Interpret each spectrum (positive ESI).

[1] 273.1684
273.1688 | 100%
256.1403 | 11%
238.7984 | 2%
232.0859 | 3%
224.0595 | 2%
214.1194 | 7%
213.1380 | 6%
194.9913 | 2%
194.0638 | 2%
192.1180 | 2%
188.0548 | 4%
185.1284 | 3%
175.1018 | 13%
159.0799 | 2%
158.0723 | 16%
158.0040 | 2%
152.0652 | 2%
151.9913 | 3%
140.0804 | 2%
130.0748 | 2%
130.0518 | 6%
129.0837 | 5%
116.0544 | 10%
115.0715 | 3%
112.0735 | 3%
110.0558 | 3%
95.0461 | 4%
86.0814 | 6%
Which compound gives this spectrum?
Neutral losses: NH3 to 256.1403. Retention time: 2.0 min.

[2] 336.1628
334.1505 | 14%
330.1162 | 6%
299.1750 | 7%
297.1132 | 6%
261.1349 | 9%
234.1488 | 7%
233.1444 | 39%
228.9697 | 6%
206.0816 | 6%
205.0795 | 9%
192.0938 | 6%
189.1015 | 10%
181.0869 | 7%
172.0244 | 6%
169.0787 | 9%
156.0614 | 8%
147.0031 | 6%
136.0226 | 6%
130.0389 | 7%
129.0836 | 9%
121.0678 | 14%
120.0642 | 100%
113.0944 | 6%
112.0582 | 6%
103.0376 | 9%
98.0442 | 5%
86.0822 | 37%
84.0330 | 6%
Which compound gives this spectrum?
Low-mass fragments fit 120.0642 C4H10NO3+, 103.0376 C4H7O3+. Retention time: 2.0 min.

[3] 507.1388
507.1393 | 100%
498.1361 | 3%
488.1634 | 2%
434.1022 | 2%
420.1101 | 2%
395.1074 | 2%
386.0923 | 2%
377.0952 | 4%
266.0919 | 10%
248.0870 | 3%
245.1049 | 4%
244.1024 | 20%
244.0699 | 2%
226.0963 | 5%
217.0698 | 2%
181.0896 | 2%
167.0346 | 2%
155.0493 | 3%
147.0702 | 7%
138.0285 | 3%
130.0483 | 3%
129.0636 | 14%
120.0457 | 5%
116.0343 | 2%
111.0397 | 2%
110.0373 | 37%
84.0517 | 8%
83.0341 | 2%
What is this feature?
Low-mass fragments fit 138.0285 C5H4N3O2+, 116.0343 C4H6NO3+. Retention time: 2.2 min.

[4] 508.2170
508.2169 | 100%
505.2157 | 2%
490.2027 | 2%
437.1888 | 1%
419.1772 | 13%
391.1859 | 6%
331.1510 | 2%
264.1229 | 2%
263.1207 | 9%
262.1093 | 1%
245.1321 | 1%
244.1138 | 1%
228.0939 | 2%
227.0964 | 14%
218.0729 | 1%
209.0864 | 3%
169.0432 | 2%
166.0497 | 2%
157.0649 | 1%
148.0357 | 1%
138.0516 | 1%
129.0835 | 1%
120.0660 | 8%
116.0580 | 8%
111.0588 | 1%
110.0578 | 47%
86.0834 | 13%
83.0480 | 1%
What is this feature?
Not annotated. Retention time: 2.0 min.

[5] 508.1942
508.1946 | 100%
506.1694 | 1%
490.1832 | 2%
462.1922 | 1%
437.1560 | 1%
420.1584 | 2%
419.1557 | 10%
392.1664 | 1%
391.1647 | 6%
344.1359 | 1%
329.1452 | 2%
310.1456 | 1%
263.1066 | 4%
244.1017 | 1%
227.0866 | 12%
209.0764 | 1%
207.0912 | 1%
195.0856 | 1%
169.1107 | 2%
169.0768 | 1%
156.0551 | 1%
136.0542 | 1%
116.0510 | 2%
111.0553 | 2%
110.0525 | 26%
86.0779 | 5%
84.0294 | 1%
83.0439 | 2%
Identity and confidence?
No confident match or formula. Retention time: 2.1 min.

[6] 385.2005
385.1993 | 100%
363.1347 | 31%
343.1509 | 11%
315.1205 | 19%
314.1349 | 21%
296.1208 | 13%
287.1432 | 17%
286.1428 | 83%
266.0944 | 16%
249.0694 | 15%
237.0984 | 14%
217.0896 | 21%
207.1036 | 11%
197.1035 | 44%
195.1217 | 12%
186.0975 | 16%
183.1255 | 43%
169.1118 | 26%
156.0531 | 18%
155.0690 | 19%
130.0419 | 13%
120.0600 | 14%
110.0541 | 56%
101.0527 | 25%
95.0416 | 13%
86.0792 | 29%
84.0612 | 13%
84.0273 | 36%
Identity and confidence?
Neutral losses: C3H6 to 343.1509. Retention time: 2.1 min.

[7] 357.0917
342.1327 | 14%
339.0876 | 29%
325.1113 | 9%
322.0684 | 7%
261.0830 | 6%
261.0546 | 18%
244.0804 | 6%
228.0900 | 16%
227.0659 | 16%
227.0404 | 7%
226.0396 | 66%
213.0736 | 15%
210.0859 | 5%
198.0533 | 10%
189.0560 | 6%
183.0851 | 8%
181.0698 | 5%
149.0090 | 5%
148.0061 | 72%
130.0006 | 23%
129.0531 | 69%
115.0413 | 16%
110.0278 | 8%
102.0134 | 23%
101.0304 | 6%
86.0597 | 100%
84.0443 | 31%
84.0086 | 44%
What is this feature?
Low-mass fragments fit 86.0597 C4H8NO+, 84.0443 C4H6NO+, 84.0086 C3H2NO2+. Often a marker: 84.0443 (glutamate or glutamine fragment); isomers are possible. Retention time: 2.3 min.

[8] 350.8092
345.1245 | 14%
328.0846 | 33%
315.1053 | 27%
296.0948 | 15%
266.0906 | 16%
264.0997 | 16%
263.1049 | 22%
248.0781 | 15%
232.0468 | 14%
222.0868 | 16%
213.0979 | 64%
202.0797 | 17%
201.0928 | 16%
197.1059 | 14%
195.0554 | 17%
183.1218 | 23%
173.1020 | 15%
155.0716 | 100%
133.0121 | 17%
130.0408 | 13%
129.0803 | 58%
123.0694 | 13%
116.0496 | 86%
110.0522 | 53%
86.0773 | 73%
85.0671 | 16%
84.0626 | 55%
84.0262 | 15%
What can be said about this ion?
Low-mass fragments fit 116.0496 C8H6N+. Retention time: 2.1 min.

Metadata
Organism listed for the study: Homo sapiens
Instrument: maXis
Material: culture supernatant
Extract: SPE, 100% methanol elution
Strain: Lactobacillus gasseri 224-1
Method: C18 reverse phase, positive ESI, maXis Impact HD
Setting: aerobic
Medium: tryptic soy broth
Project: HMP cultures full set
Tags: bacteria, cultures, gut
Repository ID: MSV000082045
